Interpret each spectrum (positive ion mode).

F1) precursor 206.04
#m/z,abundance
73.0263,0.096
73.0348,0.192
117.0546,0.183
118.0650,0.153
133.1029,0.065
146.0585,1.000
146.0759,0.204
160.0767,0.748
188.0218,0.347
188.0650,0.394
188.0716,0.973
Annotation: Likely inorganic or metal-containing ion. This scan alone may not settle the call. Retention 9.1 min.

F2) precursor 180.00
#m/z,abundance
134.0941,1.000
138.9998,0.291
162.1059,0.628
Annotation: Likely inorganic or metal-containing ion. This scan alone may not settle the call. Retention 9.1 min.

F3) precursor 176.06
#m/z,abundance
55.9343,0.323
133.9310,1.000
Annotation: Likely inorganic or metal-containing ion. This scan alone may not settle the call. Retention 9.1 min.

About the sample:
Species: Mus musculus
Acquired on: ABI Sciex 5600 TripleTOF
Genotype: Ahr knockout (Ahr-/-)
Treatment: none (chow diet)
Material: serum
Run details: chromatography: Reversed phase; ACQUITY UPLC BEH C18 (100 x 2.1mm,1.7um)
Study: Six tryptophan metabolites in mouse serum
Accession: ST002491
